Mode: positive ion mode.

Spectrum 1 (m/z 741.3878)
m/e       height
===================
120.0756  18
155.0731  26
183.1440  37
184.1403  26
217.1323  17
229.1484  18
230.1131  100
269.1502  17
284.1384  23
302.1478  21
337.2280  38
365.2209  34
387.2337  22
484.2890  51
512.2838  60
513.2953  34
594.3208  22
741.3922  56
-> Best ion formula, uncertain: C36H53N8O9+. A better scan would help confirm this. It comes off at 165 s.
Fragment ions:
m/z 741.3922 C36H53N8O9+ precursor
m/z 217.1323 C13H17N2O+
Chance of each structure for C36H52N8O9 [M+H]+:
CCC(C)C(NC(=O)C1CCCN1C(=O)CNC(=O)C1CCCN1C(=O)C(N)Cc1ccccc1)C(=O)N1CCCC1C(=O)NC(CC(N)=O)C(=O)O: 39%
other: 61%

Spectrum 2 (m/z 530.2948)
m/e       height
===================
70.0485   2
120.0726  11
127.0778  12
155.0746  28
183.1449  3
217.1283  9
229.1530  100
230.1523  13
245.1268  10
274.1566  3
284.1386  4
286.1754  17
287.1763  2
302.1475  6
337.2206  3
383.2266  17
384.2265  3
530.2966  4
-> C27H40N5O6+; most likely C27H39N5O6 as [M+H]+. No structure assigned. A better scan would help confirm this. It comes off at 168 s.
Fragment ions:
m/z 530.2966 C27H40N5O6+ precursor
m/z 229.1530 C11H21N2O3+
m/z 217.1283 C8H17N4O3+
Chance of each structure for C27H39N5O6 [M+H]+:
CCC(C)C(NC(=O)C1CCCN1C(=O)CNC(=O)C1CCCN1C(=O)C(N)Cc1ccccc1)C(=O)O: 26%
CC(C)CC(NC(=O)C1CCCN1C(=O)CNC(=O)C1CCCN1C(=O)C(N)Cc1ccccc1)C(=O)O (in silico): 6%
CCC(C)C(NC(=O)C1CCCN1C(=O)C(Cc1ccccc1)NC(=O)C1CCCN1C(=O)CN)C(=O)O: 3%
other: 65%

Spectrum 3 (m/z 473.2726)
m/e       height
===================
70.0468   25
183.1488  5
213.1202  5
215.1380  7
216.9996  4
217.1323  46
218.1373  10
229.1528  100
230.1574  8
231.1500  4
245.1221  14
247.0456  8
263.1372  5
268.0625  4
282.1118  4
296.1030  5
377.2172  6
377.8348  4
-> C25H37N4O5+; most likely C25H36N4O5 as [M+H]+. No structure assigned. A better scan would help confirm this. It comes off at 168 s.
Fragment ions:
m/z 377.2172 C19H29N4O4+ (C6H8O lost)
m/z 247.0456 C10H7N4O4+
m/z 245.1221 C9H17N4O4+
m/z 229.1528 C11H21N2O3+
m/z 217.1323 C13H17N2O+
m/z 215.1380 C10H19N2O3+
m/z 213.1202 C5H17N4O5+
m/z 183.1488 C10H19N2O+
Chance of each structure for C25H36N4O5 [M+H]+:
CCC(C)C(NC(=O)C1CCCN1C(=O)C(Cc1ccccc1)NC(=O)C1CCCN1)C(=O)O (in silico): 14%
other: 86%

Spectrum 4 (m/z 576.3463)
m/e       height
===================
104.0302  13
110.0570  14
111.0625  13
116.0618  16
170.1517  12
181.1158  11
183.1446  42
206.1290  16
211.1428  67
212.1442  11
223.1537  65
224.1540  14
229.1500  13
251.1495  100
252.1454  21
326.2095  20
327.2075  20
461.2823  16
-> C28H46N7O6+; most likely C28H45N7O6 as [M+H]+. No structure assigned. Likely class: Polypeptides. A better scan would help confirm this. It comes off at 169 s.
Fragment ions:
m/z 461.2823 C23H37N6O4+ (C5H9NO2 lost)
m/z 211.1428 C11H19N2O2+
m/z 206.1290 C11H16N3O+
Chance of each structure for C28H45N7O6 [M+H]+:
CC(C)CC(NC(=O)C1CCCN1C(=O)C(CC(C)C)NC(=O)C(N)Cc1cnc[nH]1)C(=O)N1CCCC1C(=O)O: 30%
CCC(C)C(NC(=O)C1CCCN1C(=O)C(NC(=O)C(N)Cc1cnc[nH]1)C(C)CC)C(=O)N1CCCC1C(=O)O (in silico): 3%
CCC(C)C(NC(=O)C(N)Cc1cnc[nH]1)C(=O)N1CCCC1C(=O)NC(CC(C)C)C(=O)N1CCCC1C(=O)O (in silico): 3%
other: 64%

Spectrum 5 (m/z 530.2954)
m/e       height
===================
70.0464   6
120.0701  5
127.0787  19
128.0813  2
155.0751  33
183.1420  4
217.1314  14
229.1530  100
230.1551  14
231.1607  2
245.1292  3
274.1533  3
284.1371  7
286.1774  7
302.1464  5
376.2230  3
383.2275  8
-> [M+H]+ of C27H39N5O6; a weak lead is CCC(C)C(NC(=O)C1CCCN1C(=O)C(Cc1ccccc1)NC(=O)C1CCCN1C(=O)CN)C(=O)O or something close to it. Likely class: Polypeptides. It comes off at 170 s.
Fragment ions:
m/z 229.1530 C11H21N2O3+
Chance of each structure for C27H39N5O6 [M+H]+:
CCC(C)C(NC(=O)C1CCCN1C(=O)C(Cc1ccccc1)NC(=O)C1CCCN1C(=O)CN)C(=O)O: 23%
CC(C)CC(NC(=O)C1CCCN1C(=O)C(Cc1ccccc1)NC(=O)C1CCCN1C(=O)CN)C(=O)O: 17%
CCC(C)C(NC(=O)C1CCCN1C(=O)C(Cc1ccccc1)NC(=O)CNC(=O)C1CCCN1)C(=O)O (in silico): 3%
other: 57%

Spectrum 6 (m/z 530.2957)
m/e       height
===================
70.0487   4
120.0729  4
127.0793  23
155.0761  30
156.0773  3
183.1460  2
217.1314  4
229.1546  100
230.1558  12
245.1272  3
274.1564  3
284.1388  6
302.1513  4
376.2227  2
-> C27H40N5O6+; most likely C27H39N5O6 as [M+H]+. No structure assigned. A better scan would help confirm this. It comes off at 172 s.
Fragment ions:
m/z 284.1388 C16H18N3O2+
m/z 229.1546 C11H21N2O3+
Chance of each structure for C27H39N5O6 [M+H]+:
CCC(C)C(NC(=O)C1CCCN1C(=O)CNC(=O)C1CCCN1C(=O)C(N)Cc1ccccc1)C(=O)O: 26%
CC(C)CC(NC(=O)C1CCCN1C(=O)CNC(=O)C1CCCN1C(=O)C(N)Cc1ccccc1)C(=O)O (in silico): 6%
CCC(C)C(NC(=O)C1CCCN1C(=O)C(Cc1ccccc1)NC(=O)C1CCCN1C(=O)CN)C(=O)O: 3%
other: 65%

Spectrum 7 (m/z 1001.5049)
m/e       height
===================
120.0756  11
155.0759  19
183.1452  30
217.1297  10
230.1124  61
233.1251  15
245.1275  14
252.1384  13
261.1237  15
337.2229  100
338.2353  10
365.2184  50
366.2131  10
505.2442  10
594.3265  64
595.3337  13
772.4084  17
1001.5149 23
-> Best ion formula, uncertain: C50H69N10O12+. A better scan would help confirm this. It comes off at 173 s.
Fragment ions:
m/z 1001.5149 C50H69N10O12+ precursor
m/z 217.1297 C8H17N4O3+
m/z 120.0756 C3H10N3O2+
Chance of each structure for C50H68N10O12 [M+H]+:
CCC(C)C(NC(=O)C1CCCN1C(=O)CNC(=O)C1CCCN1C(=O)C(Cc1ccccc1)NC(=O)C1CCCN1C(=O)C(N)Cc1ccc(O)cc1)C(=O)N1CCCC1C(=O)NC(CC(N)=O)C(=O)O: 22%
other: 78%

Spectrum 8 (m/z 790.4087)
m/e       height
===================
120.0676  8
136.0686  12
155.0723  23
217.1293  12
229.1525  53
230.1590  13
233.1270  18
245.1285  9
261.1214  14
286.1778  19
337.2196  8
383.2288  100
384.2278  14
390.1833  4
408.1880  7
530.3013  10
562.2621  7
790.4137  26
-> [M+H]+ of C41H55N7O9; a weak lead is CCC(C)C(NC(=O)C1CCCN1C(=O)CNC(=O)C1CCCN1C(=O)C(Cc1ccccc1)NC(=O)C1CCCN1C(=O)C(N)Cc1ccc(O)cc1)C(=O)O or something close to it. It comes off at 179 s.
Fragment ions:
m/z 790.4137 C41H56N7O9+ precursor
m/z 245.1285 C14H17N2O2+
m/z 230.1590 C9H20N5O2+
m/z 229.1525 C11H21N2O3+
m/z 217.1293 C8H17N4O3+
Chance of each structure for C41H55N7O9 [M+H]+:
CCC(C)C(NC(=O)C1CCCN1C(=O)CNC(=O)C1CCCN1C(=O)C(Cc1ccccc1)NC(=O)C1CCCN1C(=O)C(N)Cc1ccc(O)cc1)C(=O)O: 59%
CC(C)CC(NC(=O)C1CCCN1C(=O)CNC(=O)C1CCCN1C(=O)C(Cc1ccccc1)NC(=O)C1CCCN1C(=O)C(N)Cc1ccc(O)cc1)C(=O)O (in silico): 3%
other: 38%

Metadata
Organism: Pseudomonas aeruginosa
Instrument: microTOF LC
This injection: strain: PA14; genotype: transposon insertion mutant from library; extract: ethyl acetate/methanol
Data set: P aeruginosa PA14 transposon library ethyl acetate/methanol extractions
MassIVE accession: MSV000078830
